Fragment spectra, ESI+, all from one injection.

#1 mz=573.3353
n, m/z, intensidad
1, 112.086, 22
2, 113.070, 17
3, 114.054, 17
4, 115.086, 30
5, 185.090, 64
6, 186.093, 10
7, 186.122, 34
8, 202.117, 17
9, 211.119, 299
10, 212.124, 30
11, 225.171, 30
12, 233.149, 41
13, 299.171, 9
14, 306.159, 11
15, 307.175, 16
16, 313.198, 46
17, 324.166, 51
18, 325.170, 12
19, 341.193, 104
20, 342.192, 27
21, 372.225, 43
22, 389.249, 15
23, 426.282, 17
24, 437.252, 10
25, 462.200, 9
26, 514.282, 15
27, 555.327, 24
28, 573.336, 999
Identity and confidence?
Ion C24H45N8O8+, likely [M+H]+ of C24H44N8O8; structure open. Elutes at 171 s.
Peaks: m/z 112.086 C5H10N3+; m/z 113.070 C5H9N2O+; m/z 114.054 C5H8NO2+; m/z 115.086 C5H11N2O+; m/z 185.090 C8H13N2O3+; m/z 186.122 C8H16N3O2+; m/z 202.117 C8H16N3O3+; m/z 211.119 C9H15N4O2+; m/z 225.171 C11H21N4O+; m/z 324.166 C14H22N5O4+; m/z 372.225 C21H30N3O3+; m/z 389.249 C16H33N6O5+; m/z 514.282 C23H40N5O8+ (loss of CH5N3); m/z 573.336 precursor

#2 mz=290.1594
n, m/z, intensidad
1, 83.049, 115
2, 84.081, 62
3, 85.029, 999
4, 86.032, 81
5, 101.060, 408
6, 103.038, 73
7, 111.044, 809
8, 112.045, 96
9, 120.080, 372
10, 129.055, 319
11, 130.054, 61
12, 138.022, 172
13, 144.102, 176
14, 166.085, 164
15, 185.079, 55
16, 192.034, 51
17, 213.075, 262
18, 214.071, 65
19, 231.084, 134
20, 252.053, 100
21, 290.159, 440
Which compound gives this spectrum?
Likely the lipid CAR 6:1;O2 (C13H23NO6, [M+H]+). Elutes at 33 s.
Peaks: m/z 83.049 C5H7O+; m/z 84.081 C5H10N+; m/z 85.029 C4H5O2+; m/z 101.060 C5H9O2+; m/z 103.038 C4H7O3+; m/z 111.044 C6H7O2+; m/z 120.080 C8H10N+; m/z 185.079 C9H13O4+; m/z 213.075 C10H13O5+ (loss of C3H11NO); m/z 231.084 C10H15O6+ (loss of C3H9N); m/z 290.159 precursor

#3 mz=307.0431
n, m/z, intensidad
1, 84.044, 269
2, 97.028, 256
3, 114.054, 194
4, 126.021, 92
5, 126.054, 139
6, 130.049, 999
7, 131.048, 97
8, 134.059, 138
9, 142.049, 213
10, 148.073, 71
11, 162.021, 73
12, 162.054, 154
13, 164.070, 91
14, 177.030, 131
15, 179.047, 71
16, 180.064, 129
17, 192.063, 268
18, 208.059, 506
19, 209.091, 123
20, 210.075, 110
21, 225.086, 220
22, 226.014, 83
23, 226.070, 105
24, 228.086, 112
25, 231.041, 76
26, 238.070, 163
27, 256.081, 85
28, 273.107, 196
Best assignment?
Small ions: 142.049 C6H8NO3+, 130.049 C5H8NO3+, 114.054 C5H8NO2+, 97.028 C5H5O2+, 84.044 C4H6NO+. Elutes at 16 s.

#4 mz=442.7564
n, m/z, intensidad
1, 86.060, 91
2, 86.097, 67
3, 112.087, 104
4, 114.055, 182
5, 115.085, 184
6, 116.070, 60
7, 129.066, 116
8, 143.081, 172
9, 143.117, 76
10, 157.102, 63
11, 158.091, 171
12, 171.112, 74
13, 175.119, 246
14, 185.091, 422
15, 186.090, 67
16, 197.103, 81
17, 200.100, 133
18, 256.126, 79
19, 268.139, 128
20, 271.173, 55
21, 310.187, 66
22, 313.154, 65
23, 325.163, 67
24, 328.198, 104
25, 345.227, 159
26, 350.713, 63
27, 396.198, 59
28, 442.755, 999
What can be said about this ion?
Small ions: 158.091 C6H12N3O2+, 116.070 C5H10NO2+, 115.085 C5H11N2O+, 114.055 C5H8NO2+, 86.097 C5H12N+, 86.060 C4H8NO+. Elutes at 147 s.

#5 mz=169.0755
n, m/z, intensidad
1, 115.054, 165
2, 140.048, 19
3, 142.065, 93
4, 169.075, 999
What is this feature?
[M+H]+ of C11H8N2; best candidate, uncertain: Norharman, c1ccc2c(c1)[nH]c1cnccc12. Elutes at 159 s.
Chance of each structure for C11H8N2 [M+H]+: Norharman, c1ccc2c(c1)[nH]c1cnccc12, p=0.53; 5-Carboline, c1ccc2c(c1)[nH]c1ccncc12, p=0.04; other, p=0.43
Peaks: m/z 115.054 C9H7+ (loss of C2H2N2); m/z 140.048 C10H6N+ (loss of CH3N); m/z 142.065 C10H8N+ (loss of HCN); m/z 169.075 precursor

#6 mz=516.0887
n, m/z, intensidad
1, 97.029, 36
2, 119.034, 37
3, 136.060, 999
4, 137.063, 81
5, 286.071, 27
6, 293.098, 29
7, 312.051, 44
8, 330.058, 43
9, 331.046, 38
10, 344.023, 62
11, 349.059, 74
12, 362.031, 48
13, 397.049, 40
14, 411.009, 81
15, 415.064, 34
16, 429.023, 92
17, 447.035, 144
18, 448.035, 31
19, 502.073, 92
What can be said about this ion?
Ion C14H24N5O12P2+, likely [M+H]+ of C14H23N5O12P2; structure open. Elutes at 45 s.
Chance of each structure for C14H23N5O12P2 [M+H]+: CC(O)C(O)COP(=O)(O)OP(=O)(O)OCC1OC(n2cnc3c(N)ncnc32)C(O)C1O, p=0.50; other, p=0.50
Peaks: m/z 411.009 C10H13N4O10P2+; m/z 502.073 C13H22N5O12P2+ (loss of CH2)

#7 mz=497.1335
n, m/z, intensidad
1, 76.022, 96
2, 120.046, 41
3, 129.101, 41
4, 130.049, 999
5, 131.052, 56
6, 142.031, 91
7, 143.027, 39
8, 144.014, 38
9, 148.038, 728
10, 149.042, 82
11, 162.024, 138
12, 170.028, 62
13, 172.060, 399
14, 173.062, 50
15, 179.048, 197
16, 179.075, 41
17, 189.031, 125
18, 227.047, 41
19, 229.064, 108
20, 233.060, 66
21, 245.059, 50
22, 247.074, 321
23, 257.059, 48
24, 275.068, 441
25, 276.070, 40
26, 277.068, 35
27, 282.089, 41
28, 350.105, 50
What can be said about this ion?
Ion C20H25N4O9S+, likely [M+H]+ of C20H24N4O9S; structure open. Class: Carboxylic acids and derivatives. Elutes at 177 s.
Chance of each structure for C20H24N4O9S [M+H]+: CC(=O)NC(CCC(=O)NC(CSC(=O)c1ccccc1NC=O)C(=O)NCC(=O)O)C(=O)O (in silico), p=0.10; other, p=0.90
Peaks: m/z 76.022 C2H6NS+; m/z 130.049 C5H8NO3+; m/z 142.031 C6H8NOS+; m/z 148.038 C8H6NO2+; m/z 162.024 C8H6N2S+•; m/z 170.028 C3H8NO7+; m/z 172.060 C7H10NO4+; m/z 233.060 C4H13N2O9+; m/z 282.089 C12H16N3O3S+

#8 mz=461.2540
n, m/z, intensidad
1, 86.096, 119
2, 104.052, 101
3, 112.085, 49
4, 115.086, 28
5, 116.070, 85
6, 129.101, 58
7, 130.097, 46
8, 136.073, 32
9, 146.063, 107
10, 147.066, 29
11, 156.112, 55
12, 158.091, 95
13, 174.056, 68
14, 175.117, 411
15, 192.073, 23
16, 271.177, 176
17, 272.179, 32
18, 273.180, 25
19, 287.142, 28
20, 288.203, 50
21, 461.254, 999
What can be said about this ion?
Ion C19H37N6O5S+, likely [M+H]+ of C19H36N6O5S; structure open. Class: Polypeptides. Elutes at 172 s.
Peaks: m/z 86.096 C5H12N+; m/z 104.052 C4H10NS+; m/z 115.086 C5H11N2O+; m/z 116.070 C5H10NO2+; m/z 130.097 C5H12N3O+; m/z 146.063 C6H12NOS+; m/z 156.112 C7H14N3O+; m/z 287.142 C13H23N2O3S+; m/z 461.254 precursor

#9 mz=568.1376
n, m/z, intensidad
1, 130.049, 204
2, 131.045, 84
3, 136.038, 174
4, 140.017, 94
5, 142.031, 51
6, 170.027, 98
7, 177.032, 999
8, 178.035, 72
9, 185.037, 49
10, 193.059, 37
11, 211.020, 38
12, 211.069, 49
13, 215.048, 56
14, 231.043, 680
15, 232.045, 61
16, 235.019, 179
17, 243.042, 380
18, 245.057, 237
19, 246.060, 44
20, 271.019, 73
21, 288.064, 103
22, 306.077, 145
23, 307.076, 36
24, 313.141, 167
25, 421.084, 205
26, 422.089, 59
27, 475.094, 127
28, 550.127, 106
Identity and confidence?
Mass differences fit H2O to 550.127. Small ions: 130.049 C5H8NO3+. Elutes at 32 s.

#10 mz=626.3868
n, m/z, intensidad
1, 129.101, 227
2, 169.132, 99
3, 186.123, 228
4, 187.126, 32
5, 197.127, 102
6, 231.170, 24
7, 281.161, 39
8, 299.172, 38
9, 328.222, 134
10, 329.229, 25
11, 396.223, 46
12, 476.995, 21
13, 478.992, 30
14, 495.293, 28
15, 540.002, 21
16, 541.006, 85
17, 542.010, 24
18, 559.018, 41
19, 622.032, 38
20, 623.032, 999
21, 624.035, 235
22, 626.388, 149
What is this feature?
Ion C29H52N7O8+, likely [M+H]+ of C29H51N7O8; structure open. Some main peaks are unassigned, so the spectrum may be mixed. Elutes at 185 s.

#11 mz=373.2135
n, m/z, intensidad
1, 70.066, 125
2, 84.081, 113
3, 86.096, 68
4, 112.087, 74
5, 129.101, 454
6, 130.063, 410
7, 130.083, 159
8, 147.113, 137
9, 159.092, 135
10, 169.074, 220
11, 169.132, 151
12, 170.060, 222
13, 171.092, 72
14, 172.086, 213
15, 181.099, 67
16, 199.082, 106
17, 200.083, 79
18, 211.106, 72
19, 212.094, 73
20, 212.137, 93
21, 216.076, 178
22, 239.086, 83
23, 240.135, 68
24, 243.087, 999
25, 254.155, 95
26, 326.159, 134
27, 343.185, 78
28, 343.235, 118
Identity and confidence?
Small ions: 86.096 C5H12N+, 84.081 C5H10N+. Elutes at 169 s.

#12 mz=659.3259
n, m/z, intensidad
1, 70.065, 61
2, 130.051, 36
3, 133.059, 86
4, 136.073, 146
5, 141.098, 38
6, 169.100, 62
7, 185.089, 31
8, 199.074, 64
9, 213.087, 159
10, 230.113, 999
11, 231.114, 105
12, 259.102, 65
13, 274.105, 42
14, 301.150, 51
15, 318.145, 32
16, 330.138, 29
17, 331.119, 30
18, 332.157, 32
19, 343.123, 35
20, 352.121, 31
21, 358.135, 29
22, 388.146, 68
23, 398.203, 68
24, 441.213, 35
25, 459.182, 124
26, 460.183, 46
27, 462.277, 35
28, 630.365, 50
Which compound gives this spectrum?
Small ions: 169.100 C13H13+, 70.065 C4H8N+. Elutes at 177 s.

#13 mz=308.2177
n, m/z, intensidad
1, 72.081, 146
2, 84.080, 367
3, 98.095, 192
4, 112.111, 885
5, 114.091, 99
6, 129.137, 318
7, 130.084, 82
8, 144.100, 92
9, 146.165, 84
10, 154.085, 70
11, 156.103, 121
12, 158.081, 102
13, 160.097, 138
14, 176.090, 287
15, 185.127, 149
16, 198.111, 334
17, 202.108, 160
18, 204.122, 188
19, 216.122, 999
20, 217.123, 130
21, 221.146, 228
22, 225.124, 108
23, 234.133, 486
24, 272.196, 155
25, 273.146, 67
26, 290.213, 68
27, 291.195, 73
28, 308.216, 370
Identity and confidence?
Ion C13H30N3O5+, likely [M+H]+ of C13H29N3O5; structure open. Elutes at 12 s.
Chance of each structure for C13H29N3O5 [M+H]+: NCCCNCCCCNCC(=O)C(O)C(O)C(O)CO (in silico), p=0.17; other, p=0.83
Peaks: m/z 72.081 C4H10N+; m/z 84.080 C5H10N+; m/z 112.111 C7H14N+; m/z 114.091 C6H12NO+; m/z 146.165 C7H20N3+; m/z 154.085 C8H12NO2+; m/z 158.081 C7H12NO3+; m/z 160.097 C7H14NO3+; m/z 198.111 C10H16NO3+; m/z 204.122 C9H18NO4+; m/z 216.122 C10H18NO4+ (loss of C3H12N2O); m/z 234.133 C10H20NO5+ (loss of C3H10N2); m/z 272.196 C13H26N3O3+ (loss of 2 H2O); m/z 308.216 precursor

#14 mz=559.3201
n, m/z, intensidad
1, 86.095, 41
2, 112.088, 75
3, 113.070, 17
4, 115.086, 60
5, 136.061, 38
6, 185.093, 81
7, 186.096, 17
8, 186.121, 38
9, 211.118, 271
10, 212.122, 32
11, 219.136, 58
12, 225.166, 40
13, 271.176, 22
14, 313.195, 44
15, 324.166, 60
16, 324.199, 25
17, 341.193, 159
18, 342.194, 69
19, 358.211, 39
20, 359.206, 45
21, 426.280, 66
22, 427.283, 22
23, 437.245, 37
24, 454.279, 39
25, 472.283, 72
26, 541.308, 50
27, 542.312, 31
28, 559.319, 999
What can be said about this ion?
Ion C23H43N8O8+, likely [M+H]+ of C23H42N8O8; structure open. Elutes at 138 s.
Peaks: m/z 86.095 C5H12N+; m/z 113.070 C5H9N2O+; m/z 115.086 C5H11N2O+; m/z 185.093 C11H11N3+•; m/z 211.118 C9H15N4O2+; m/z 225.166 C6H21N6O3+; m/z 271.176 C12H23N4O3+; m/z 324.166 C14H22N5O4+; m/z 358.211 C20H28N3O3+; m/z 437.245 C15H33N8O7+; m/z 472.283 C20H38N7O6+ (loss of C3H5NO2); m/z 541.308 C23H41N8O7+ (loss of H2O); m/z 542.312 C23H42N8O7+•; m/z 559.319 precursor

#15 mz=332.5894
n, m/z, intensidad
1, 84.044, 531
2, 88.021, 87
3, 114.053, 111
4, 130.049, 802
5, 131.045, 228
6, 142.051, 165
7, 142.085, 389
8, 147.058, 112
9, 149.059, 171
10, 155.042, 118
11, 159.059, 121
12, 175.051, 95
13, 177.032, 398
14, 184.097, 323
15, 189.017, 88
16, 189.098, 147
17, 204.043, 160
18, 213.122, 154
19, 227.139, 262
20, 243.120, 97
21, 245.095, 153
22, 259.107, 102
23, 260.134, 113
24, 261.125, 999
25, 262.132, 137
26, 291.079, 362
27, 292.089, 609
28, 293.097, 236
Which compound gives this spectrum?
Small ions: 130.049 C5H8NO3+, 84.044 C4H6NO+. Elutes at 45 s.

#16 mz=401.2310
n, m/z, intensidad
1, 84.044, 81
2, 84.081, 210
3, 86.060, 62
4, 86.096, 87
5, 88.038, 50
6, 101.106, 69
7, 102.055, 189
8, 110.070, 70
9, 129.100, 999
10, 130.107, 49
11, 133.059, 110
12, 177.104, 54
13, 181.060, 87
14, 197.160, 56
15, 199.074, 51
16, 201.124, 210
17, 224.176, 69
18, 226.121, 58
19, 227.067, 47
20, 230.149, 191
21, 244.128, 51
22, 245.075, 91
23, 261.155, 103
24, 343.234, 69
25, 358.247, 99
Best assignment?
Small ions: 110.070 C5H8N3+, 102.055 C4H8NO2+, 101.106 C5H13N2+, 86.096 C5H12N+, 86.060 C4H8NO+, 84.081 C5H10N+, 84.044 C4H6NO+. Elutes at 161 s.

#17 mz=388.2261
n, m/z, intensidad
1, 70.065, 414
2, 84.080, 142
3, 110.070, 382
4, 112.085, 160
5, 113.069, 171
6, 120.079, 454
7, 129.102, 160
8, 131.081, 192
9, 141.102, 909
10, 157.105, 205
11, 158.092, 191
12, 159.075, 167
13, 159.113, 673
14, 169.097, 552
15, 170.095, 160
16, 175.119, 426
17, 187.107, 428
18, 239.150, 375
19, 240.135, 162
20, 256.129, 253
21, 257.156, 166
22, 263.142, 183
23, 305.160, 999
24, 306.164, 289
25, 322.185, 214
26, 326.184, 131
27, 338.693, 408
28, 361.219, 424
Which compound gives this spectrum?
Small ions: 170.095 C12H12N+, 159.075 C6H11N2O3+, 141.102 C7H13N2O+, 110.070 C5H8N3+, 84.080 C5H10N+, 70.065 C4H8N+. Elutes at 183 s.

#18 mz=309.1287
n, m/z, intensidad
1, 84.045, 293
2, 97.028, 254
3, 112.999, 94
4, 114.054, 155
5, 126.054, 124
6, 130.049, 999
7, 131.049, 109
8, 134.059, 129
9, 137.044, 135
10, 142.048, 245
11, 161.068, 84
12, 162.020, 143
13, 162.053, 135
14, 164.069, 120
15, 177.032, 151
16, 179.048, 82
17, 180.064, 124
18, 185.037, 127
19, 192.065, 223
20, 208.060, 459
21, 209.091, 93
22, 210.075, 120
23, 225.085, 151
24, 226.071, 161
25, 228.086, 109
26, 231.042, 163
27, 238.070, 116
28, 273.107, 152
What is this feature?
[M+H]+ of C11H20N2O8; best candidate, uncertain: NC(=O)CCC(NCC(=O)C(O)C(O)C(O)CO)C(=O)O. Class: Carboxylic acids and derivatives. Elutes at 18 s.
Chance of each structure for C11H20N2O8 [M+H]+: NC(=O)CCC(NCC(=O)C(O)C(O)C(O)CO)C(=O)O, p=0.55; other, p=0.45
Peaks: m/z 84.045 C4H6NO+; m/z 97.028 C5H5O2+; m/z 114.054 C5H8NO2+; m/z 126.054 C6H8NO2+; m/z 130.049 C5H8NO3+; m/z 131.049 C9H7O+; m/z 134.059 C8H8NO+; m/z 137.044 C4H9O5+; m/z 162.053 C9H8NO2+; m/z 164.069 C9H10NO2+; m/z 180.064 C9H10NO3+; m/z 192.065 C10H10NO3+; m/z 208.060 C10H10NO4+; m/z 209.091 C10H13N2O3+; m/z 210.075 C10H12NO4+ (loss of CH9NO4); m/z 225.085 C10H13N2O4+ (loss of CH8O4); m/z 226.071 C10H12NO5+ (loss of CH9NO3); m/z 228.086 C10H14NO5+ (loss of CH7NO3); m/z 238.070 C11H12NO5+ (loss of H9NO3); m/z 273.107 C11H17N2O6+ (loss of 2 H2O)

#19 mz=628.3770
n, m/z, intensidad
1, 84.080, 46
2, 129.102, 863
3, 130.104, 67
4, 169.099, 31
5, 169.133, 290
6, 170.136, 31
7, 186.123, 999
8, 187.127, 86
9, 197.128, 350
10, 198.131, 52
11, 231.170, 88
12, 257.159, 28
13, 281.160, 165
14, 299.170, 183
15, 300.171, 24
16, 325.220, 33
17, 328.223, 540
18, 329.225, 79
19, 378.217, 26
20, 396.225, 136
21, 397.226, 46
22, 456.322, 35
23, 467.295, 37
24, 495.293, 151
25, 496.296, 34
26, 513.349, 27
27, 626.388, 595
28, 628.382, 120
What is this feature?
Ion C27H50N9O8+, likely [M+H]+ of C27H49N9O8; structure open. This scan alone may not settle the call. Elutes at 184 s.
Peaks: m/z 84.080 C5H10N+; m/z 129.102 C6H13N2O+; m/z 169.133 C9H17N2O+; m/z 186.123 C8H16N3O2+; m/z 197.128 C10H17N2O2+; m/z 231.170 C11H23N2O3+; m/z 628.382 precursor

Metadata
Source: Mus musculus
Acquired on: impact
Method: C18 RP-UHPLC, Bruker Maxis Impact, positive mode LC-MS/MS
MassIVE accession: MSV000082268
